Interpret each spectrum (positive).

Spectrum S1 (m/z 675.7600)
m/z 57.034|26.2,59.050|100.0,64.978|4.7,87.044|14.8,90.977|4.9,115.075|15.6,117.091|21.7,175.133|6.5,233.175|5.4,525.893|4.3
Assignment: Fragments with one fitting formula: 87.044 C4H7O2+, 59.050 C3H7O+, 57.034 C3H5O+. Formula: undetermined. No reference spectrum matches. RT 7.1 min.

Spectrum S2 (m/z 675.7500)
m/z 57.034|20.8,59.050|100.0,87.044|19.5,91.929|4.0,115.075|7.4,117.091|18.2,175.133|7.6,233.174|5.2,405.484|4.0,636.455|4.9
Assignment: Fragments with one fitting formula: 87.044 C4H7O2+, 59.050 C3H7O+, 57.034 C3H5O+. Formula: undetermined. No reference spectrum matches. RT 7.6 min.

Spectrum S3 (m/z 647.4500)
m/z 57.034|34.2 [C3H5O+],59.050|100.0 [C3H7O+],81.031|14.7,87.044|10.1 [C4H7O2+],99.080|6.0 [C6H11O+],115.075|8.1 [C6H11O2+],117.091|21.2 [C6H13O2+],142.938|7.1,164.920|28.1,175.133|7.8 [C9H19O3+],186.124|5.1,232.907|9.5,380.246|5.2,409.267|6.8
Assignment: Ion formula probably C38H63O8+. RT 7.3 min.

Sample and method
Source: Homo sapiens
MS platform: Q Exactive
Extract: ethanol-water (9:1)
Material: oral cavity swab
Method: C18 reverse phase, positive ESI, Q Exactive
Time: day 7
